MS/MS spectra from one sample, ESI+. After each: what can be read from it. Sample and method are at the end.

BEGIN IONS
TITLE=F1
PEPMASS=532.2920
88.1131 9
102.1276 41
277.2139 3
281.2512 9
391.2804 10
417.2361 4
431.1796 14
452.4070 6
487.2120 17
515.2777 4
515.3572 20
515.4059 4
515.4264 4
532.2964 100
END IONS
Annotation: Small ions: 102.1276 C6H16N+, 88.1131 C5H14N+. It comes off at 1.3 min.

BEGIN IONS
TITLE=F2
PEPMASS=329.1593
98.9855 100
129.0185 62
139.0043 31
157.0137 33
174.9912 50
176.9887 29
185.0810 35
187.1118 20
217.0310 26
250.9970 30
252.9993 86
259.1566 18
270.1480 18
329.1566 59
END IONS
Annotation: No annotation. It comes off at 1.3 min.

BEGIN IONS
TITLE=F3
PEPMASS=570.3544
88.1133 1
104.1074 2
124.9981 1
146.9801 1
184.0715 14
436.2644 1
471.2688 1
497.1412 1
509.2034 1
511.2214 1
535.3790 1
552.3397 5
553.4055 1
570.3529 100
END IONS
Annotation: Ion formula probably C30H53NO7P+. This scan alone may not settle the call. It comes off at 1.4 min.

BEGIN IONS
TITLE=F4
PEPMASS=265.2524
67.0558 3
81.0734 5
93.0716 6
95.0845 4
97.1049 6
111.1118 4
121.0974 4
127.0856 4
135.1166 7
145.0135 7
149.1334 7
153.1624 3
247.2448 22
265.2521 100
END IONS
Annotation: Ion formula C18H33O+; adduct and structure open. Possibly formed in the source. It comes off at 2.5 min.

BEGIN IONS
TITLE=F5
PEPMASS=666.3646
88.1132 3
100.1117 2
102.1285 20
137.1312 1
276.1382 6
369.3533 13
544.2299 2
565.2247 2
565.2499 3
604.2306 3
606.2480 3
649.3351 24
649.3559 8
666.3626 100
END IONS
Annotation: Ion formula probably C39H48N5O5+. Estimated probability 0.56. It comes off at 3.4 min.
Fragment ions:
  m/z 666.3626 C39H48N5O5+ precursor
  m/z 649.3351 C39H45N4O5+ (loss of NH3)
  m/z 276.1382 C19H18NO+
  m/z 137.1312 C10H17+
  m/z 102.1285 C6H16N+
  m/z 100.1117 C6H14N+
  m/z 88.1132 C5H14N+

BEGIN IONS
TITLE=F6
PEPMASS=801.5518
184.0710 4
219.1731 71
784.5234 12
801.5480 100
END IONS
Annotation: [M+NH4]+ of C48H69N3O6; best candidate, uncertain: Irganox 3114, CC(C)(C)c1cc(Cn2c(=O)n(Cc3cc(C(C)(C)C)c(O)c(C(C)(C)C)c3)c(=O)n(Cc3cc(C(C)(C)C)c(O)c(C(C)(C)C)c3)c2=O)cc(C(C)(C)C)c1O. Likely class: Benzene and substituted derivatives. Estimated probability 0.64. It comes off at 6.0 min.
Structure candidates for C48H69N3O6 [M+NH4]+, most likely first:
  Irganox 3114, CC(C)(C)c1cc(Cn2c(=O)n(Cc3cc(C(C)(C)C)c(O)c(C(C)(C)C)c3)c(=O)n(Cc3cc(C(C)(C)C)c(O)c(C(C)(C)C)c3)c2=O)cc(C(C)(C)C)c1O, p=64%
  other, p=36%
Fragment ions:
  m/z 801.5480 C48H73N4O6+ precursor
  m/z 784.5234 C48H70N3O6+ (loss of NH3)
  m/z 184.0710 C7H10N3O3+

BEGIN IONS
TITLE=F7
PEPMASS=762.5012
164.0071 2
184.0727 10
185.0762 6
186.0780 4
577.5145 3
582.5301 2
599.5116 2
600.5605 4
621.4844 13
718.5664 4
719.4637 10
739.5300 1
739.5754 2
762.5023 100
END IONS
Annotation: Ion formula C41H74NNaO8P+; adduct and structure open. This scan alone may not settle the call. Estimated probability 0.90. It comes off at 6.3 min.
Fragment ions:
  m/z 762.5023 C41H74NNaO8P+ precursor
  m/z 719.4637 C39H69NaO8P+ (loss of C2H5N)
  m/z 621.4844 C39H66NaO4+
  m/z 164.0071 C2H8NNaO4P+

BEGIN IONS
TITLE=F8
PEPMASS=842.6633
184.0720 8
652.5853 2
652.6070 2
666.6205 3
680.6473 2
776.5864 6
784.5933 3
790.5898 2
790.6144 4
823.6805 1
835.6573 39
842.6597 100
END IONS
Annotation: Ion formula probably C48H93NO8P+. It comes off at 7.8 min.

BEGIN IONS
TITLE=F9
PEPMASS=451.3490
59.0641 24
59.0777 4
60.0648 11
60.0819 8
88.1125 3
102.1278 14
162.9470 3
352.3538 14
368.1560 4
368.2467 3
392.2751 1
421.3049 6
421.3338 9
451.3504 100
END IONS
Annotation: Small ions: 102.1278 C6H16N+, 88.1125 C5H14N+. It comes off at 7.9 min.

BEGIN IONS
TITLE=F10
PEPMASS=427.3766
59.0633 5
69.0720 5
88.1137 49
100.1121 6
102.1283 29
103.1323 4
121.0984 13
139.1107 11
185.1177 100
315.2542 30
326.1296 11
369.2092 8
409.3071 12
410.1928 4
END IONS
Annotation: Small ions: 102.1283 C6H16N+, 100.1121 C6H14N+. It comes off at 8.2 min.

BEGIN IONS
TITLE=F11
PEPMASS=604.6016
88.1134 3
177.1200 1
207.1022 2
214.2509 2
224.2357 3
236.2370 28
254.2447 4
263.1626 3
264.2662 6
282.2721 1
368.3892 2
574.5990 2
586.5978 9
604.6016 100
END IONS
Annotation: A weak lead: Cer 40:1;O2, C40H79NO3, [M+H-H2O]+. This scan alone may not settle the call. Estimated probability 0.70. It comes off at 8.5 min.
Fragment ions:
  m/z 604.6016 C40H78NO2+ precursor
  m/z 368.3892 C24H50NO+
  m/z 236.2370 C16H30N+
  m/z 224.2357 C15H30N+

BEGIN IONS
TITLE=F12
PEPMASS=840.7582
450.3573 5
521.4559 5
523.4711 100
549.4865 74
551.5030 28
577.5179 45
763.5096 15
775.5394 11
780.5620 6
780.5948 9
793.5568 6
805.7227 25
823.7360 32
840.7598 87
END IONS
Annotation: Mass differences fit NH3 to 823.7360, H2O + NH3 to 805.7227. It comes off at 9.3 min.

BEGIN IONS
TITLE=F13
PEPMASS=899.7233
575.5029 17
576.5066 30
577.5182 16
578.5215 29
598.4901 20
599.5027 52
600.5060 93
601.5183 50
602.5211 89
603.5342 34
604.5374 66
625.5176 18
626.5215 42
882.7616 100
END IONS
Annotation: Ion formula probably C54H100NaO8+. This ion alone may not settle the call. Estimated probability 0.50. It comes off at 10.3 min.
Fragment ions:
  m/z 626.5215 C39H71NaO4+•
  m/z 625.5176 C39H70NaO4+
  m/z 598.4901 C37H67NaO4+•

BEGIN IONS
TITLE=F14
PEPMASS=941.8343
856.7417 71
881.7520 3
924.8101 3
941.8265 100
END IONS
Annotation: Ion formula probably C59H109N2O6+. This ion alone may not settle the call. Estimated probability 0.66. It comes off at 10.5 min.
Fragment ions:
  m/z 941.8265 C59H109N2O6+ precursor
  m/z 856.7417 C54H98NO6+ (loss of C5H11N)

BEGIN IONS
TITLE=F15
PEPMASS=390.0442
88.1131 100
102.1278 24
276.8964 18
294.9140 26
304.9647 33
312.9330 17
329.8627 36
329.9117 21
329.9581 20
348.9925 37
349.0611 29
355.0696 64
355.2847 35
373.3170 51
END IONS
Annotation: Small ions: 102.1278 C6H16N+, 88.1131 C5H14N+. It comes off at 14.4 min.

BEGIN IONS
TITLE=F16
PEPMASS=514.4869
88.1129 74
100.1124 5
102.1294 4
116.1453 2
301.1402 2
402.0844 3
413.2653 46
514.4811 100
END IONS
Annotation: Small ions: 100.1124 C6H14N+, 88.1129 C5H14N+. It comes off at 14.5 min.

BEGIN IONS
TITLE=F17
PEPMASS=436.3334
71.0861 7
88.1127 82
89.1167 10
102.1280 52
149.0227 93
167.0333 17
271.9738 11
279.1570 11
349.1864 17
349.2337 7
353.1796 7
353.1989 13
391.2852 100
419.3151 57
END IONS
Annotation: Small ions: 102.1280 C6H16N+, 88.1127 C5H14N+, 71.0861 C5H11+. It comes off at 14.5 min.

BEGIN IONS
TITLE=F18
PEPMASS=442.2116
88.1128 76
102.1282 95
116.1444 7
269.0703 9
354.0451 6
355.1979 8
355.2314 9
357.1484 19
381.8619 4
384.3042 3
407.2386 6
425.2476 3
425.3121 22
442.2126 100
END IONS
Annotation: Small ions: 116.1444 C7H18N+, 102.1282 C6H16N+, 88.1128 C5H14N+. It comes off at 15.5 min.

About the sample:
Organism or sample type: Homo sapiens
Method: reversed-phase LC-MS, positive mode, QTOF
Treatment: rest
Material: plasma
Clinical group: scleroderma, high risk, normal pulmonary pressures
Data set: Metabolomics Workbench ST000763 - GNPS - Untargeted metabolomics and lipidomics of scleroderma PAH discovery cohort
